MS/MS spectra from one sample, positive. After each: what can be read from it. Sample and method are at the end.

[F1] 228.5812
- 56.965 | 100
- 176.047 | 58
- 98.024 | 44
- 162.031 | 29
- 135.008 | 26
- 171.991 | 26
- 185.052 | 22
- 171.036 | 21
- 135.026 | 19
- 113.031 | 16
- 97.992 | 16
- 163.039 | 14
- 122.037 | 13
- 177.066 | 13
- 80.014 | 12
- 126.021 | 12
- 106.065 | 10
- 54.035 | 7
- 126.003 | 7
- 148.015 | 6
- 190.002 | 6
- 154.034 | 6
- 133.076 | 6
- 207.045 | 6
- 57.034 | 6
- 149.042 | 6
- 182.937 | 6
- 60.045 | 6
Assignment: No confident match or formula. Retention time: 239 s.

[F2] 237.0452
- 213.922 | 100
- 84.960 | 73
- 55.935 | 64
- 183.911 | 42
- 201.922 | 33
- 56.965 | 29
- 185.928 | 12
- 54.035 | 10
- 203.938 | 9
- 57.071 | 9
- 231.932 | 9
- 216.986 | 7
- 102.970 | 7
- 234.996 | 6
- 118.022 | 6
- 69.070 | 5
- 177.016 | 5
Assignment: Fragments with one fitting formula: 69.070 C5H9+, 57.071 C4H9+, 54.035 C3H4N+. Retention time: 255 s.

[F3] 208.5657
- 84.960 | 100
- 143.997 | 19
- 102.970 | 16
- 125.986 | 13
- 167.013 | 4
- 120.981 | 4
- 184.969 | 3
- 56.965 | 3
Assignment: Reads as inorganic or metal-containing ion. Estimated probability 0.80. Retention time: 271 s.

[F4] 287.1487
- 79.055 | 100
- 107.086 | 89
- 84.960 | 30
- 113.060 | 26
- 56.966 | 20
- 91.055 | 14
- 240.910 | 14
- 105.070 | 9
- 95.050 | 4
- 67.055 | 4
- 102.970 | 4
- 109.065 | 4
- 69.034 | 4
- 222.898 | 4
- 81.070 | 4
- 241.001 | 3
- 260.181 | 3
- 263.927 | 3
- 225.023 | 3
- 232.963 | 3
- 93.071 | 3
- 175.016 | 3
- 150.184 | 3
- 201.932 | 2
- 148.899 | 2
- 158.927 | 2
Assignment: C14H23O6+; most likely C14H22O6 as [M+H]+. No structure assigned. Estimated probability 0.74. Retention time: 282 s.
Assigned peaks: m/z 113.060 C6H9O2+ | m/z 107.086 C8H11+ | m/z 105.070 C8H9+ | m/z 95.050 C6H7O+ | m/z 91.055 C7H7+ | m/z 79.055 C6H7+ | m/z 67.055 C5H7+

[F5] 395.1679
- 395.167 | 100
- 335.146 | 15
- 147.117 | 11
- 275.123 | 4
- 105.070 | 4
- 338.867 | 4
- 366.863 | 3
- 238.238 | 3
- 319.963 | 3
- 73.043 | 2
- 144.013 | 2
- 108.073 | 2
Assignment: Mass differences fit C2H4O2 to 335.146. Fragments with one fitting formula: 147.117 C11H15+, 105.070 C8H9+. Retention time: 285 s.

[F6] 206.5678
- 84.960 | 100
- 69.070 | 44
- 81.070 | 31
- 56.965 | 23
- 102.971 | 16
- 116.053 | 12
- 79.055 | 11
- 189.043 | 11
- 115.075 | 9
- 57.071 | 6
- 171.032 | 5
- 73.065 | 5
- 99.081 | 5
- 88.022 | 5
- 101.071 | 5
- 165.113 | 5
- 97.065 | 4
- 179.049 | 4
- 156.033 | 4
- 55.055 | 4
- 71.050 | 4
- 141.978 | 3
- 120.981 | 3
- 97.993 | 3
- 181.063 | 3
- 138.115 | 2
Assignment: Not annotated. Retention time: 305 s.

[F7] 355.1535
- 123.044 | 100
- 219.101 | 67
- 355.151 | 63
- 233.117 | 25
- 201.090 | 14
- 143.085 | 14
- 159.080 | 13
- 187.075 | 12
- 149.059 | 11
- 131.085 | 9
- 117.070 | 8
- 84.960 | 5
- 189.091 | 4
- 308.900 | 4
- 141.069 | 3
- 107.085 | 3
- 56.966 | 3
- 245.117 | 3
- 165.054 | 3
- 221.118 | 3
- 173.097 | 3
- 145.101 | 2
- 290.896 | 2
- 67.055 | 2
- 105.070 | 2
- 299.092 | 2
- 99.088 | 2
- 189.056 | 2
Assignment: Ranked ion formulas (unconfirmed): C21H23O5+ (88% of fragment height). If C21H23O5+: assigned ions: 233.117 C14H17O3+, 219.101 C13H15O3+, 201.090 C13H13O2+, 189.091 C12H13O2+, 187.075 C12H11O2+, 159.080 C11H11O+, 149.059 C9H9O2+, 143.085 C11H11+, 131.085 C10H11+, 123.044 C7H7O2+, 117.070 C9H9+. Retention time: 349 s.

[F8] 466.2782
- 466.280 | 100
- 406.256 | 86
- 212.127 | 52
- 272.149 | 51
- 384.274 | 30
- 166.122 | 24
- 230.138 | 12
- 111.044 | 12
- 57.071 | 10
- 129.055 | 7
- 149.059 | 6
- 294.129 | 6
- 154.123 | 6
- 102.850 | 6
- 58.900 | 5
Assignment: Ranked ion formulas (unconfirmed): C23H41NNaO7+ (88% of fragment height). Mass differences fit C2H4O2 to 406.256. Fragments with one fitting formula: 57.071 C4H9+. Retention time: 414 s.

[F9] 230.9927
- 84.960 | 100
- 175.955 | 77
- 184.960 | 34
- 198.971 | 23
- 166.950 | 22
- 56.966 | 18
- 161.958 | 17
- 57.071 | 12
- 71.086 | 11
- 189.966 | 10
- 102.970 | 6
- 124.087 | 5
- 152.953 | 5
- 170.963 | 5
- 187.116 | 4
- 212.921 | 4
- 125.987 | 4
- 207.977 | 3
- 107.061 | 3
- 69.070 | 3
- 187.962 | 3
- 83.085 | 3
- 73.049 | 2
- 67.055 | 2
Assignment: Reads as inorganic or metal-containing ion. Estimated probability 0.80. Retention time: 418 s.

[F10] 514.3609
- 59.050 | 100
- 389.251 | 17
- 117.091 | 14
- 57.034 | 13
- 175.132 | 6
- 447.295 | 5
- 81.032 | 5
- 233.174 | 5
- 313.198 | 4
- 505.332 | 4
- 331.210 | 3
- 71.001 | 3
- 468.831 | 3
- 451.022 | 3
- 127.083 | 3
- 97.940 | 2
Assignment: Fragments with one fitting formula: 59.050 C3H7O+, 57.034 C3H5O+. Retention time: 448 s.

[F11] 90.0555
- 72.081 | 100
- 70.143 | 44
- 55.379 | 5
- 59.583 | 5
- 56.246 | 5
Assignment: Best ion formula, uncertain: C3H8NO2+. This scan alone may not settle the call. Much of the strong signal is not assigned to this ion. Retention time: 449 s.

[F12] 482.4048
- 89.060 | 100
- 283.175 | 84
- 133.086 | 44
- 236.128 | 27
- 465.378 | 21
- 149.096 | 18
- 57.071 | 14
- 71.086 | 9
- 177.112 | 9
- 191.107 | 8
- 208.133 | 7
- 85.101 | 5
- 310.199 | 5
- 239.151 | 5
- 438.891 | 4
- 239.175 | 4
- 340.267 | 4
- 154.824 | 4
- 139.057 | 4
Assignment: C25H56NO7+; most likely C25H52O7 as [M+NH4]+. No structure assigned. Estimated probability 0.88. Retention time: 452 s.
Assigned peaks: m/z 465.378 C25H53O7+ | m/z 283.175 C12H27O7+ | m/z 239.151 C10H23O6+ | m/z 208.133 C12H18NO2+ | m/z 191.107 C12H15O2+ | m/z 149.096 C10H13O+ | m/z 85.101 C6H13+ | m/z 71.086 C5H11+ | m/z 57.071 C4H9+
Structure candidates for C25H52O7 [M+NH4]+, most likely first: CCCCCCCCCCCCCOCCOCCOCCOCCOCCOCCO, p=0.28 | CCCCCCCCCCCC(C)OCCOCCOCCOCCOCCOCCO (in silico), p=0.06 | not listed, p=0.66

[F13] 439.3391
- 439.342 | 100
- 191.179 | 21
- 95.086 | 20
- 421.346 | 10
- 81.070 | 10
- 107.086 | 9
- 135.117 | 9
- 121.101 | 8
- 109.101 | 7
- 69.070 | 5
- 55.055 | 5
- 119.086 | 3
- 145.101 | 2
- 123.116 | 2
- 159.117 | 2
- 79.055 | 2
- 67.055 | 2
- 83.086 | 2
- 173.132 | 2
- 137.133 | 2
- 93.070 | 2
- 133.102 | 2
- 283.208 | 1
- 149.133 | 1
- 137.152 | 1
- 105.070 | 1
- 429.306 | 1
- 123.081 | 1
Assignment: Fragments with one fitting formula: 173.132 C13H17+, 159.117 C12H15+, 149.133 C11H17+, 137.133 C10H17+, 135.117 C10H15+, 133.102 C10H13+, 121.101 C9H13+, 119.086 C9H11+, 109.101 C8H13+, 107.086 C8H11+, 105.070 C8H9+, 95.086 C7H11+, 93.070 C7H9+, 83.086 C6H11+, 81.070 C6H9+, 79.055 C6H7+, 69.070 C5H9+, 67.055 C5H7+, 55.055 C4H7+. Retention time: 541 s.

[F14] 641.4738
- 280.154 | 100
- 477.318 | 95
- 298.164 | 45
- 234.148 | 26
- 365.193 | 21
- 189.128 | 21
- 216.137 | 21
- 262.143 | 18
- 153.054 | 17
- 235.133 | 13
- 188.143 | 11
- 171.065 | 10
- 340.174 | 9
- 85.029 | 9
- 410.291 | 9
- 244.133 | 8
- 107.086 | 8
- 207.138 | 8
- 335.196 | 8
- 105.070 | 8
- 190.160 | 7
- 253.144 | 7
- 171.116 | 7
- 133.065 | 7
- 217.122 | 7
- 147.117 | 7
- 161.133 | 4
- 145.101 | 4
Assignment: Best ion formula, uncertain: C35H65N2O8+. Another ion of the same compound would help confirm this. Estimated probability 0.74. Retention time: 546 s.
Assigned peaks: m/z 477.318 C23H45N2O8+ | m/z 410.291 C23H40NO5+ | m/z 365.193 C15H29N2O8+ | m/z 340.174 C17H26NO6+ | m/z 335.196 C18H27N2O4+ | m/z 298.164 C15H24NO5+ | m/z 280.154 C15H22NO4+ | m/z 262.143 C15H20NO3+ | m/z 253.144 C14H21O4+ | m/z 244.133 C15H18NO2+ | m/z 235.133 C14H19O3+ | m/z 234.148 C14H20NO2+ | m/z 217.122 C14H17O2+ | m/z 216.137 C14H18NO+ | m/z 207.138 C13H19O2+ | m/z 190.160 C13H20N+ | m/z 189.128 C13H17O+ | m/z 188.143 C13H18N+ | m/z 171.116 C13H15+ | m/z 171.065 C8H11O4+ | m/z 153.054 C8H9O3+ | m/z 147.117 C11H15+ | m/z 133.065 C9H9O+ | m/z 107.086 C8H11+ | m/z 105.070 C8H9+ | m/z 85.029 C4H5O2+

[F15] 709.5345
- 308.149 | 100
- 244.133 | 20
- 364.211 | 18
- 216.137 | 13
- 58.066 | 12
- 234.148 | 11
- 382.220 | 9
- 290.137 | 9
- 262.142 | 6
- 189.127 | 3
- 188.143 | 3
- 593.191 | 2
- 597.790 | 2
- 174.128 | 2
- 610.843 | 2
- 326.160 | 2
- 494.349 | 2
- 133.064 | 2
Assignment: Ranked ion formulas (unconfirmed): C40H73N2O8+ (83% of fragment height). Fragments with one fitting formula: 58.066 C3H8N+. Retention time: 575 s.

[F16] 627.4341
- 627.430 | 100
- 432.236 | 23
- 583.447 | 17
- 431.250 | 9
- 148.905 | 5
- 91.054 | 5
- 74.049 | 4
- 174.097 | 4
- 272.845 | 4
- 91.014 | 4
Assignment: Mass differences fit CO2 to 583.447. Fragments with one fitting formula: 91.054 C7H7+. Possible markers: 91.054 (benzyl or tropylium). Retention time: 577 s.

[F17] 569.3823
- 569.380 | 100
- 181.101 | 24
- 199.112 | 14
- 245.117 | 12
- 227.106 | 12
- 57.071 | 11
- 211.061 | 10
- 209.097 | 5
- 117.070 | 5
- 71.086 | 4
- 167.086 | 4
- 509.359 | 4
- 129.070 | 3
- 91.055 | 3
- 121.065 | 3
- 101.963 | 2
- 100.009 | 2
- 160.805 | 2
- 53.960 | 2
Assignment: Ranked ion formulas (unconfirmed): C35H53O6+ (82% of fragment height); C30H58KO7+ (87% of fragment height). Fragments with one fitting formula: 129.070 C10H9+, 117.070 C9H9+, 91.055 C7H7+, 71.086 C5H11+, 57.071 C4H9+. Retention time: 577 s.

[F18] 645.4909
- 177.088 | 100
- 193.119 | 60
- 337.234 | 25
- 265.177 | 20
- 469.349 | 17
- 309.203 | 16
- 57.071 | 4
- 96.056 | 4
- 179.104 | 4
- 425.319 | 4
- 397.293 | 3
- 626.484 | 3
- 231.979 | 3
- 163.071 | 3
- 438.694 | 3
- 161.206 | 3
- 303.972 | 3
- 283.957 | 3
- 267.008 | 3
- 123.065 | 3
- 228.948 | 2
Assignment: Unknown. Retention time: 600 s.

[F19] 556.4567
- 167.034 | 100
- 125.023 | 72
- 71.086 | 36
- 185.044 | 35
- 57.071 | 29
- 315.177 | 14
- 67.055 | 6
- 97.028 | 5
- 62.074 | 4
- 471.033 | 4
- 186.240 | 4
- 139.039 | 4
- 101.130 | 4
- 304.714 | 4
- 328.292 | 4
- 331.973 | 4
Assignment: Best ion formula, uncertain: C32H62NO6+. Estimated probability 0.67. Retention time: 616 s.
Assigned peaks: m/z 185.044 C8H9O5+ | m/z 167.034 C8H7O4+ | m/z 125.023 C6H5O3+ | m/z 97.028 C5H5O2+ | m/z 71.086 C5H11+ | m/z 67.055 C5H7+ | m/z 57.071 C4H9+

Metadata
Instrument: Q Exactive Plus
Study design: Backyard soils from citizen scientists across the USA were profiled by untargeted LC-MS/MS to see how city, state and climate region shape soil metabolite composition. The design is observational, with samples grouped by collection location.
This injection: setting: city: Thomaston; extract: methanol/dichloromethane/ethyl acetate/acetonitrile 1:1:1:1; material: backyard soil; state: GA; method: C18 reverse phase, positive mode, Q Exactive Plus
Project: Universtiy of Oklahoma USA soils 2019
